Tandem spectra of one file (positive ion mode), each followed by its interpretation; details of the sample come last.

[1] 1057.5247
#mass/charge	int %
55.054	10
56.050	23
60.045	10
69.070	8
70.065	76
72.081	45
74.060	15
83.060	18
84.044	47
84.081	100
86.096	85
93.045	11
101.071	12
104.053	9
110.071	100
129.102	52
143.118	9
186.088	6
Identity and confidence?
Tentative composition C50H86N2NaO16S2+. Another ion of the same compound would help confirm this. Confidence 0.58. It comes off at 4.6 min.
Assigned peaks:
55.054 C4H7+
56.050 C3H6N+
60.045 C2H6NO+
69.070 C5H9+
70.065 C4H8N+
72.081 C4H10N+
74.060 C3H8NO+
83.060 C4H7N2+
84.044 C4H6NO+
84.081 C5H10N+
86.096 C5H12N+
93.045 C5H5N2+
101.071 C4H9N2O+
104.053 C4H10NS+
143.118 C7H15N2O+

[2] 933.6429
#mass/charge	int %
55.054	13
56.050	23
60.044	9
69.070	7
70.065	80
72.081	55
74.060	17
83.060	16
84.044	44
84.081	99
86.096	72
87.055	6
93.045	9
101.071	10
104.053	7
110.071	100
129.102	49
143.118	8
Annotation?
Small ions: 143.118 C7H15N2O+, 110.071 C5H8N3+, 101.071 C4H9N2O+, 93.045 C5H5N2+, 87.055 C3H7N2O+, 86.096 C5H12N+, 84.081 C5H10N+, 84.044 C4H6NO+, 83.060 C4H7N2+, 74.060 C3H8NO+, 72.081 C4H10N+, 70.065 C4H8N+, 69.070 C5H9+, 60.044 C2H6NO+, 56.050 C3H6N+, 55.054 C4H7+. Often a marker: 110.071 (histidine immonium), 86.096 (leucine or isoleucine immonium), 84.081 (lysine or pipecolate immonium); isomers are possible. No formula scored well. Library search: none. It comes off at 4.5 min.

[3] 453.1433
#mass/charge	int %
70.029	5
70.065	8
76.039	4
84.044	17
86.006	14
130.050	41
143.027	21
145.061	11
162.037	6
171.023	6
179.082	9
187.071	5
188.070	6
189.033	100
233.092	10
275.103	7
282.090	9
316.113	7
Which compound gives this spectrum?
Ion C19H25N4O7S+, likely [M+H]+ of C19H24N4O7S; structure open. Confidence 0.73. It comes off at 3.9 min.
Assigned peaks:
70.029 C3H4NO+
70.065 C4H8N+
76.039 C2H6NO2+
84.044 C4H6NO+
86.006 C3H4NS+
130.050 C5H8NO3+
143.027 C5H7N2OS+
145.061 C5H9N2O3+
162.037 C9H8NS+
179.082 C9H11N2O2+
187.071 C7H11N2O4+
188.070 C11H10NO2+
233.092 C12H13N2O3+
282.090 C12H16N3O3S+
Chance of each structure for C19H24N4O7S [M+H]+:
18% CC(=O)NC(CCC(=O)NC(CSC=Nc1ccccc1)C(=O)NCC(=O)O)C(=O)O (in silico)
82% none of these

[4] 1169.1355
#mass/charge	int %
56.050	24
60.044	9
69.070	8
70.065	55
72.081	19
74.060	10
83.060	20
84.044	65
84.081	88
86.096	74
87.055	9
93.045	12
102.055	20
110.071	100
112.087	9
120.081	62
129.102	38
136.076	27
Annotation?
Small ions: 136.076 C8H10NO+, 112.087 C5H10N3+, 110.071 C5H8N3+, 102.055 C4H8NO2+, 93.045 C5H5N2+, 87.055 C3H7N2O+, 86.096 C5H12N+, 84.081 C5H10N+, 84.044 C4H6NO+, 83.060 C4H7N2+, 74.060 C3H8NO+, 72.081 C4H10N+, 70.065 C4H8N+, 69.070 C5H9+, 60.044 C2H6NO+, 56.050 C3H6N+. Often a marker: 136.076 (tyrosine immonium), 110.071 (histidine immonium), 86.096 (leucine or isoleucine immonium); isomers are possible. No formula scored well. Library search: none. It comes off at 4.8 min.

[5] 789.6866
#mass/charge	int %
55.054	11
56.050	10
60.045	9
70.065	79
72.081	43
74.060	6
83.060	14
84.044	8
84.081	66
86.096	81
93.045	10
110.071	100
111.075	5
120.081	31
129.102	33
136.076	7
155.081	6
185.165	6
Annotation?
Small ions: 155.081 C7H11N2O2+, 136.076 C8H10NO+, 110.071 C5H8N3+, 93.045 C5H5N2+, 86.096 C5H12N+, 84.081 C5H10N+, 84.044 C4H6NO+, 83.060 C4H7N2+, 74.060 C3H8NO+, 72.081 C4H10N+, 70.065 C4H8N+, 60.045 C2H6NO+, 56.050 C3H6N+, 55.054 C4H7+. Often a marker: 110.071 (histidine immonium), 86.096 (leucine or isoleucine immonium), 84.081 (lysine or pipecolate immonium); isomers are possible. No formula scored well. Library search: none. It comes off at 4.8 min.

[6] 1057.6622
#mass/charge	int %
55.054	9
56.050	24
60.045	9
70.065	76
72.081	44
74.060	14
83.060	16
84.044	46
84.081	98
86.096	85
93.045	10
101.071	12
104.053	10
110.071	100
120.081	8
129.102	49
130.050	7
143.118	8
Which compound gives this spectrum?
Small ions: 143.118 C7H15N2O+, 130.050 C5H8NO3+, 110.071 C5H8N3+, 101.071 C4H9N2O+, 93.045 C5H5N2+, 86.096 C5H12N+, 84.081 C5H10N+, 84.044 C4H6NO+, 83.060 C4H7N2+, 74.060 C3H8NO+, 72.081 C4H10N+, 70.065 C4H8N+, 60.045 C2H6NO+, 56.050 C3H6N+, 55.054 C4H7+. Often a marker: 110.071 (histidine immonium), 86.096 (leucine or isoleucine immonium), 84.081 (lysine or pipecolate immonium); isomers are possible. No formula scored well. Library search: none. It comes off at 4.7 min.

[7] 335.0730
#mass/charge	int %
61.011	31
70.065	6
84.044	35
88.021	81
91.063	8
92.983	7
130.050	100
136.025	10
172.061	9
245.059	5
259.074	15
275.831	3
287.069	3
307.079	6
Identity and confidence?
Tentative composition C12H19N2O5S2+. Another ion of the same compound would help confirm this. Confidence 0.73. It comes off at 3.6 min.
Assigned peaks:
61.011 C2H5S+
70.065 C4H8N+
84.044 C4H6NO+
88.021 C3H6NS+
92.983 C2H5S2+
130.050 C5H8NO3+
136.025 C4H10NS2+
172.061 C7H10NO4+
245.059 C9H13N2O4S+
259.074 C10H15N2O4S+

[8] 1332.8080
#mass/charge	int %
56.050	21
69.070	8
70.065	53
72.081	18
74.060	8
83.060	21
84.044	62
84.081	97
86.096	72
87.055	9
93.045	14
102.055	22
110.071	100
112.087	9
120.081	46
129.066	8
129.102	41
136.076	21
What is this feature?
Small ions: 136.076 C8H10NO+, 129.066 C5H9N2O2+, 112.087 C5H10N3+, 110.071 C5H8N3+, 102.055 C4H8NO2+, 93.045 C5H5N2+, 87.055 C3H7N2O+, 86.096 C5H12N+, 84.081 C5H10N+, 84.044 C4H6NO+, 83.060 C4H7N2+, 74.060 C3H8NO+, 72.081 C4H10N+, 70.065 C4H8N+, 69.070 C5H9+, 56.050 C3H6N+. Often a marker: 136.076 (tyrosine immonium), 110.071 (histidine immonium), 86.096 (leucine or isoleucine immonium); isomers are possible. No formula scored well. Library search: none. It comes off at 4.7 min.

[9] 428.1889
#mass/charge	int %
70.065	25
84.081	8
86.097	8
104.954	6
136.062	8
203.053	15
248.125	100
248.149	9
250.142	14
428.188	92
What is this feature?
Ion C18H31NNaO9+, likely [M+Na]+ of C18H31NO9; structure open. Confidence 0.89. It comes off at 4.0 min.
Assigned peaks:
70.065 C4H8N+
84.081 C5H10N+
86.097 C5H12N+
203.053 C6H12NaO6+
248.125 C12H19NNaO3+
248.149 C11H22NO5+
250.142 C12H21NNaO3+
428.188 C18H31NNaO9+ (precursor)

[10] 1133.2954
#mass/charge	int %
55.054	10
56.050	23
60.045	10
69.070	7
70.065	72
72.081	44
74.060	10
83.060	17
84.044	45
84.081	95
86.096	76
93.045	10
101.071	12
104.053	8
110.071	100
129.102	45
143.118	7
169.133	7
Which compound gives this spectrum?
Small ions: 169.133 C9H17N2O+, 143.118 C7H15N2O+, 110.071 C5H8N3+, 101.071 C4H9N2O+, 93.045 C5H5N2+, 86.096 C5H12N+, 84.081 C5H10N+, 84.044 C4H6NO+, 83.060 C4H7N2+, 74.060 C3H8NO+, 72.081 C4H10N+, 70.065 C4H8N+, 69.070 C5H9+, 60.045 C2H6NO+, 56.050 C3H6N+, 55.054 C4H7+. Often a marker: 110.071 (histidine immonium), 86.096 (leucine or isoleucine immonium), 84.081 (lysine or pipecolate immonium); isomers are possible. No formula scored well. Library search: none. It comes off at 4.6 min.

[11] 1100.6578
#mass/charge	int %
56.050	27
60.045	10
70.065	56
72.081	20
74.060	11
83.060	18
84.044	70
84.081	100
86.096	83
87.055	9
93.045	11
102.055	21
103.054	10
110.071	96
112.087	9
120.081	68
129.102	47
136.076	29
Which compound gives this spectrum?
Small ions: 136.076 C8H10NO+, 112.087 C5H10N3+, 110.071 C5H8N3+, 103.054 C8H7+, 102.055 C4H8NO2+, 93.045 C5H5N2+, 87.055 C3H7N2O+, 86.096 C5H12N+, 84.081 C5H10N+, 84.044 C4H6NO+, 83.060 C4H7N2+, 74.060 C3H8NO+, 72.081 C4H10N+, 70.065 C4H8N+, 60.045 C2H6NO+, 56.050 C3H6N+. Often a marker: 136.076 (tyrosine immonium), 110.071 (histidine immonium), 86.096 (leucine or isoleucine immonium); isomers are possible. No formula scored well. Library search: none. It comes off at 4.8 min.

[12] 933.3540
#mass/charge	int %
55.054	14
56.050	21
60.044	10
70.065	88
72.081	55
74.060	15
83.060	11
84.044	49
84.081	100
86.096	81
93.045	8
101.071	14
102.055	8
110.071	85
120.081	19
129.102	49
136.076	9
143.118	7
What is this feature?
Small ions: 143.118 C7H15N2O+, 136.076 C8H10NO+, 110.071 C5H8N3+, 102.055 C4H8NO2+, 101.071 C4H9N2O+, 93.045 C5H5N2+, 86.096 C5H12N+, 84.081 C5H10N+, 84.044 C4H6NO+, 83.060 C4H7N2+, 74.060 C3H8NO+, 72.081 C4H10N+, 70.065 C4H8N+, 60.044 C2H6NO+, 56.050 C3H6N+, 55.054 C4H7+. Often a marker: 110.071 (histidine immonium), 86.096 (leucine or isoleucine immonium), 84.081 (lysine or pipecolate immonium); isomers are possible. No formula scored well. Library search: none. It comes off at 4.8 min.

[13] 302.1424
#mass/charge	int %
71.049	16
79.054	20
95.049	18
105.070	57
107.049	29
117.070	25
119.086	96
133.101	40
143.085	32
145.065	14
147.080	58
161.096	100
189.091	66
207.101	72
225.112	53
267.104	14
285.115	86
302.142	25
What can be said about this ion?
Ion C14H24NO4S+, likely [M+NH4]+ of C14H20O4S; structure open. Confidence 0.89. It comes off at 4.2 min.
Assigned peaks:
71.049 C4H7O+
79.054 C6H7+
95.049 C6H7O+
105.070 C8H9+
107.049 C7H7O+
117.070 C9H9+
119.086 C9H11+
133.101 C10H13+
143.085 C11H11+
145.065 C10H9O+
147.080 C10H11O+
161.096 C11H13O+
189.091 C12H13O2+
207.101 C12H15O3+
225.112 C12H17O4+
285.115 C14H21O4S+
302.142 C14H24NO4S+ (precursor)

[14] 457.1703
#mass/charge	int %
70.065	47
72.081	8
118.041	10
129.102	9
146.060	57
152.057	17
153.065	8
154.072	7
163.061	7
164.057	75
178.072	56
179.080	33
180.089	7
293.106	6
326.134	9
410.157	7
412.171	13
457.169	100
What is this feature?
Small ions: 164.057 C6H6N5O+, 72.081 C4H10N+, 70.065 C4H8N+. Often a marker: 70.065 (proline immonium); isomers are possible. No formula scored well. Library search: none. It comes off at 3.3 min.

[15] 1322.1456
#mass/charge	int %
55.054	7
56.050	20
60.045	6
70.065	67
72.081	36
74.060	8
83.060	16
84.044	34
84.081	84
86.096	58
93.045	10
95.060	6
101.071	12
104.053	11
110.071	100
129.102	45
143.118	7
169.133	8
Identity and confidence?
Small ions: 169.133 C9H17N2O+, 143.118 C7H15N2O+, 110.071 C5H8N3+, 101.071 C4H9N2O+, 95.060 C5H7N2+, 93.045 C5H5N2+, 86.096 C5H12N+, 84.081 C5H10N+, 84.044 C4H6NO+, 83.060 C4H7N2+, 74.060 C3H8NO+, 72.081 C4H10N+, 70.065 C4H8N+, 60.045 C2H6NO+, 56.050 C3H6N+, 55.054 C4H7+. Often a marker: 110.071 (histidine immonium), 86.096 (leucine or isoleucine immonium), 84.081 (lysine or pipecolate immonium); isomers are possible. No formula scored well. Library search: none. It comes off at 4.5 min.

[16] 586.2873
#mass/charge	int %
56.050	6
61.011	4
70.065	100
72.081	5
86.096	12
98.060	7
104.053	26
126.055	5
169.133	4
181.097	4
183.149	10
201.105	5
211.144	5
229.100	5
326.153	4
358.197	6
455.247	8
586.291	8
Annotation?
Small ions: 126.055 C6H8NO2+, 98.060 C5H8NO+, 86.096 C5H12N+, 70.065 C4H8N+, 56.050 C3H6N+. Often a marker: 70.065 (proline immonium); isomers are possible. No formula scored well. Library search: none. It comes off at 4.0 min.

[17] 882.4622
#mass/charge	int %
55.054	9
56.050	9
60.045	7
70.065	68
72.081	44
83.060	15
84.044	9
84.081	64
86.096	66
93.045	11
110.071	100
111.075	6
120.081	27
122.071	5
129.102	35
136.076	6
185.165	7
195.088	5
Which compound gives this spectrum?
Small ions: 136.076 C8H10NO+, 122.071 C6H8N3+, 110.071 C5H8N3+, 93.045 C5H5N2+, 86.096 C5H12N+, 84.081 C5H10N+, 84.044 C4H6NO+, 83.060 C4H7N2+, 72.081 C4H10N+, 70.065 C4H8N+, 60.045 C2H6NO+, 56.050 C3H6N+, 55.054 C4H7+. Often a marker: 110.071 (histidine immonium), 86.096 (leucine or isoleucine immonium), 84.081 (lysine or pipecolate immonium); isomers are possible. No formula scored well. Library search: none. It comes off at 4.8 min.

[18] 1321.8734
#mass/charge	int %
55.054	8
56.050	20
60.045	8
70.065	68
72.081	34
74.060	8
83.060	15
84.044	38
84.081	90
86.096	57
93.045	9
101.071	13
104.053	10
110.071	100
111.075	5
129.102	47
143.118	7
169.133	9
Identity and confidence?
Small ions: 169.133 C9H17N2O+, 143.118 C7H15N2O+, 110.071 C5H8N3+, 101.071 C4H9N2O+, 93.045 C5H5N2+, 86.096 C5H12N+, 84.081 C5H10N+, 84.044 C4H6NO+, 83.060 C4H7N2+, 74.060 C3H8NO+, 72.081 C4H10N+, 70.065 C4H8N+, 60.045 C2H6NO+, 56.050 C3H6N+, 55.054 C4H7+. Often a marker: 110.071 (histidine immonium), 86.096 (leucine or isoleucine immonium), 84.081 (lysine or pipecolate immonium); isomers are possible. No formula scored well. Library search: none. It comes off at 4.5 min.

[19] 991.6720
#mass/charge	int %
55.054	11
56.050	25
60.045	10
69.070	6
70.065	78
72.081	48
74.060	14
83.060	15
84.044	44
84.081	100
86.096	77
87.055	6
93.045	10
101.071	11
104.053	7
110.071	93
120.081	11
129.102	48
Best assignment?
Tentative composition C48H101N2O14P2+. The call may need more than this one scan. Confidence 0.74. It comes off at 4.6 min.
Assigned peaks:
55.054 C4H7+
56.050 C3H6N+
60.045 C2H6NO+
69.070 C5H9+
70.065 C4H8N+
72.081 C4H10N+
74.060 C3H8NO+
83.060 C4H7N2+
84.044 C4H6NO+
84.081 C5H10N+
86.096 C5H12N+
87.055 C3H7N2O+
93.045 C5H5N2+
101.071 C4H9N2O+

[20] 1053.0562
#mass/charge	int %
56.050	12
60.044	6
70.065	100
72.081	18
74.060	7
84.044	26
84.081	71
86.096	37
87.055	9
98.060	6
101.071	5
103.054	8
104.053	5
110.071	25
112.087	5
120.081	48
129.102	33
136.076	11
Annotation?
Small ions: 136.076 C8H10NO+, 112.087 C5H10N3+, 110.071 C5H8N3+, 103.054 C8H7+, 101.071 C4H9N2O+, 98.060 C5H8NO+, 87.055 C3H7N2O+, 86.096 C5H12N+, 84.081 C5H10N+, 84.044 C4H6NO+, 74.060 C3H8NO+, 72.081 C4H10N+, 70.065 C4H8N+, 60.044 C2H6NO+, 56.050 C3H6N+. Often a marker: 110.071 (histidine immonium), 86.096 (leucine or isoleucine immonium), 84.081 (lysine or pipecolate immonium); isomers are possible. No formula scored well. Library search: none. It comes off at 4.6 min.

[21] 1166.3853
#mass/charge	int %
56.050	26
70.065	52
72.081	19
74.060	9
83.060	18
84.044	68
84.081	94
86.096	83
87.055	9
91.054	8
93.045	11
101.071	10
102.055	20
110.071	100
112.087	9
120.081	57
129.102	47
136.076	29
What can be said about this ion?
Small ions: 136.076 C8H10NO+, 112.087 C5H10N3+, 110.071 C5H8N3+, 102.055 C4H8NO2+, 101.071 C4H9N2O+, 93.045 C5H5N2+, 91.054 C7H7+, 87.055 C3H7N2O+, 86.096 C5H12N+, 84.081 C5H10N+, 84.044 C4H6NO+, 83.060 C4H7N2+, 74.060 C3H8NO+, 72.081 C4H10N+, 70.065 C4H8N+, 56.050 C3H6N+. Often a marker: 136.076 (tyrosine immonium), 110.071 (histidine immonium), 86.096 (leucine or isoleucine immonium); isomers are possible. No formula scored well. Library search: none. It comes off at 4.8 min.

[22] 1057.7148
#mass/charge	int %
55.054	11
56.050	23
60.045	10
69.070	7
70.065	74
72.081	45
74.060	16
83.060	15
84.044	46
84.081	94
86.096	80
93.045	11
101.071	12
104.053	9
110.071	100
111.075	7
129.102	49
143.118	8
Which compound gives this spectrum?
Small ions: 143.118 C7H15N2O+, 110.071 C5H8N3+, 101.071 C4H9N2O+, 93.045 C5H5N2+, 86.096 C5H12N+, 84.081 C5H10N+, 84.044 C4H6NO+, 83.060 C4H7N2+, 74.060 C3H8NO+, 72.081 C4H10N+, 70.065 C4H8N+, 69.070 C5H9+, 60.045 C2H6NO+, 56.050 C3H6N+, 55.054 C4H7+. Often a marker: 110.071 (histidine immonium), 86.096 (leucine or isoleucine immonium), 84.081 (lysine or pipecolate immonium); isomers are possible. No formula scored well. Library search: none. It comes off at 4.6 min.

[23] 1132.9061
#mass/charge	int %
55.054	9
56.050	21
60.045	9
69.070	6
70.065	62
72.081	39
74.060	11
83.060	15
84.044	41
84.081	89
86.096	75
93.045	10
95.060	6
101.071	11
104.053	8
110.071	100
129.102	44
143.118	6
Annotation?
Small ions: 143.118 C7H15N2O+, 110.071 C5H8N3+, 101.071 C4H9N2O+, 95.060 C5H7N2+, 93.045 C5H5N2+, 86.096 C5H12N+, 84.081 C5H10N+, 84.044 C4H6NO+, 83.060 C4H7N2+, 74.060 C3H8NO+, 72.081 C4H10N+, 70.065 C4H8N+, 69.070 C5H9+, 60.045 C2H6NO+, 56.050 C3H6N+, 55.054 C4H7+. Often a marker: 110.071 (histidine immonium), 86.096 (leucine or isoleucine immonium), 84.081 (lysine or pipecolate immonium); isomers are possible. No formula scored well. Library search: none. It comes off at 4.6 min.

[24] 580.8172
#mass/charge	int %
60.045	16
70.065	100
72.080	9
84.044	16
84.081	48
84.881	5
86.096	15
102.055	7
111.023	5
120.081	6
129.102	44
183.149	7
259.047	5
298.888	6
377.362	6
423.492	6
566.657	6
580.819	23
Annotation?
Small ions: 102.055 C4H8NO2+, 86.096 C5H12N+, 84.081 C5H10N+, 84.044 C4H6NO+, 72.080 C4H10N+, 70.065 C4H8N+, 60.045 C2H6NO+. Often a marker: 84.081 (lysine or pipecolate immonium), 84.044 (glutamate or glutamine fragment), 70.065 (proline immonium); isomers are possible. No formula scored well. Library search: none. It comes off at 3.7 min.

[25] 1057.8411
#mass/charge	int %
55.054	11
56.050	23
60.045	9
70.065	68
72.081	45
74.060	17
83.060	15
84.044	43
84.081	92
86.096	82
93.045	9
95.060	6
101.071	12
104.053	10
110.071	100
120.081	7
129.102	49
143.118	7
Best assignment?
Small ions: 143.118 C7H15N2O+, 110.071 C5H8N3+, 101.071 C4H9N2O+, 95.060 C5H7N2+, 93.045 C5H5N2+, 86.096 C5H12N+, 84.081 C5H10N+, 84.044 C4H6NO+, 83.060 C4H7N2+, 74.060 C3H8NO+, 72.081 C4H10N+, 70.065 C4H8N+, 60.045 C2H6NO+, 56.050 C3H6N+, 55.054 C4H7+. Often a marker: 110.071 (histidine immonium), 86.096 (leucine or isoleucine immonium), 84.081 (lysine or pipecolate immonium); isomers are possible. No formula scored well. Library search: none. It comes off at 4.7 min.

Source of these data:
Sample origin: Mus musculus
Instrument: Q Exactive
Extract: 70% methanol
Material: liver
Study: BAAT knockout mouse metabolome
MassIVE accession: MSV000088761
